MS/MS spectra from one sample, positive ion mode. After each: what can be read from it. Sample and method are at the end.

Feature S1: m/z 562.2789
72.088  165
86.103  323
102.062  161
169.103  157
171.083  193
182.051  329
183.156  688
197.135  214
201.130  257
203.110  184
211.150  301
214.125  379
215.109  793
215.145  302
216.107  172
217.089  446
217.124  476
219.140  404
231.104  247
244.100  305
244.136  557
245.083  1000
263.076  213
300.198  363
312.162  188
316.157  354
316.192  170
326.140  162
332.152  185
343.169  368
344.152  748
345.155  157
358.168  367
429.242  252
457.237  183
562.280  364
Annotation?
Likely formula C23H39N5O11 ([M+H]+, ion C23H40N5O11+). A better scan would help confirm this. Estimated probability 0.70. Retention 2.6 min.
Peaks:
  457.237: C18H37N2O11+
  429.242: C17H37N2O10+
  344.152: C12H26NO10+
  343.169: C12H27N2O9+
  332.152: C11H26NO10+
  316.192: C19H26NO3+
  300.198: C19H26NO2+
  244.136: C15H18NO2+
  219.140: C14H19O2+
  217.124: C14H17O2+
  215.145: C15H19O+
  215.109: C14H15O2+
  214.125: C14H16NO+
  211.150: C16H19+
  197.135: C15H17+
  169.103: C13H13+

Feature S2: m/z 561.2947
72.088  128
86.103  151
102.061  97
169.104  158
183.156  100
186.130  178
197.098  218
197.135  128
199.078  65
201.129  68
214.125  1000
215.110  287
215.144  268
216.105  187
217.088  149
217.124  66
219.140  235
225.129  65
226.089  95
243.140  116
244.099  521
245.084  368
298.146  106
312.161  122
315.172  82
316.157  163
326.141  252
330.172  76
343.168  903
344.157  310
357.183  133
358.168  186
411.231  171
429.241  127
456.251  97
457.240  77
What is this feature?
Likely formula C23H40N6O10 ([M+H]+, ion C23H41N6O10+). A better scan would help confirm this. Estimated probability 0.78. Retention 2.6 min.
Peaks:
  457.240: C19H33N6O7+
  456.251: C18H38N3O10+
  429.241: C17H37N2O10+
  411.231: C17H35N2O9+
  357.183: C20H25N2O4+
  298.146: C18H20NO3+
  244.099: C14H14NO3+
  219.140: C14H19O2+
  217.124: C14H17O2+
  215.144: C15H19O+
  214.125: C14H16NO+
  201.129: C14H17O+
  186.130: C13H16N+

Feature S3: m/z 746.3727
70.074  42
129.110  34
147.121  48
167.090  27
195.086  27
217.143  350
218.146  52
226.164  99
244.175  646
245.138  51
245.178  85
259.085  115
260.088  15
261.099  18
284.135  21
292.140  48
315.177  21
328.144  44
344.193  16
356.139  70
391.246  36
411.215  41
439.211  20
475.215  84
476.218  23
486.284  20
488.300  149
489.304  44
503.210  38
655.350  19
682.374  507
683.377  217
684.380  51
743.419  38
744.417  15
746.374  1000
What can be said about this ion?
Formula: undetermined. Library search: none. Retention 3.0 min.

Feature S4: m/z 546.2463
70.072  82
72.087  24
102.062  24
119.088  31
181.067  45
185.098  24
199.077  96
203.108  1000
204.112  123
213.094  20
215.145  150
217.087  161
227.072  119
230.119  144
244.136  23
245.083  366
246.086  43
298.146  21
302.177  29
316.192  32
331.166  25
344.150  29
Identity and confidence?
Likely formula C22H35N5O11 ([M+H]+, ion C22H36N5O11+). Estimated probability 0.90. Retention 2.5 min.
Chance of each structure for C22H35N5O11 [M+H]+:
  CC(C)C(NC(=O)C(CCC(=O)O)NC(=O)C(N)CC(=O)O)C(=O)N1CCCC1C(=O)NC(CO)C(=O)O (in silico) 13%
  CC(C)C(NC(=O)C(CC(=O)O)NC(=O)C(N)CCC(=O)O)C(=O)N1CCCC1C(=O)NC(CO)C(=O)O (in silico) 4%
  none of these 83%
Peaks:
  230.119: C14H16NO2+
  227.072: C14H11O3+
  217.087: C13H13O3+
  215.145: C15H19O+
  203.108: C13H15O2+
  199.077: C13H11O2+
  181.067: C13H9O+

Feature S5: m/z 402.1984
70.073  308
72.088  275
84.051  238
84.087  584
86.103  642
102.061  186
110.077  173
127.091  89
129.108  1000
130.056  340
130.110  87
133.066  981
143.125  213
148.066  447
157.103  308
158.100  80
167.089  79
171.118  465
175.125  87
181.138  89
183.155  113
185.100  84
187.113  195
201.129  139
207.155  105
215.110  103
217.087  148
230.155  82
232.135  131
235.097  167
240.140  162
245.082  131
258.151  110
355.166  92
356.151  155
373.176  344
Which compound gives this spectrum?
Tentative composition C22H29ClN3O2+. Much of the strong signal is not assigned to this ion. Retention 2.5 min.

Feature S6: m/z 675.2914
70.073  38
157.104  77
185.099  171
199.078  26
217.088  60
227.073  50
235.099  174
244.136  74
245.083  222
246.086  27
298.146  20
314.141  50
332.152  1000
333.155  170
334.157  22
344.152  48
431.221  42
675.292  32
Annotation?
Tentative composition C27H43N6O14+. A better scan would help confirm this. Estimated probability 0.69. Retention 2.6 min.
Peaks:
  675.292: C27H43N6O14+ precursor
  244.136: C15H18NO2+

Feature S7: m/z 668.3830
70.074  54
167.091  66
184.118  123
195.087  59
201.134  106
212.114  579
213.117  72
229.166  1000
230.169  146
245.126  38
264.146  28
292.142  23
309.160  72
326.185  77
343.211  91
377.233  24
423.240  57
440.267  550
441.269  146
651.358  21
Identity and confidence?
Tentative formulas, best first: C38H54NO9+ 0.21. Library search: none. Retention 3.3 min.

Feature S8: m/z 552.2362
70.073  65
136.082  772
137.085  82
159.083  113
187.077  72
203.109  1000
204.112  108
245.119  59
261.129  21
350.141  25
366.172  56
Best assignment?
Tentative composition C24H34N5O10+. A better scan would help confirm this. Estimated probability 0.59. Retention 2.6 min.
Chance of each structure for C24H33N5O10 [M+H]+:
  CC(NC(=O)C(N)CC(=O)O)C(=O)NC(Cc1ccc(O)cc1)C(=O)N1CCCC1C(=O)NC(CO)C(=O)O 29%
  none of these 71%
Peaks:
  245.119: C15H17O3+
  203.109: C13H15O2+
  187.077: C12H11O2+

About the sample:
Organism or sample type: Staphylococcus aureus
Acquired on: maXis
Preparation in this study: Untargeted reversed-phase C18 HRLC-MS/MS on a maXis instrument.
This injection: method: RP-C18 untargeted LC-MS/MS, maXis; medium: RPMI
Data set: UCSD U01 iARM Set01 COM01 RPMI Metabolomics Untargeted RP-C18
Keywords: UCSD U01
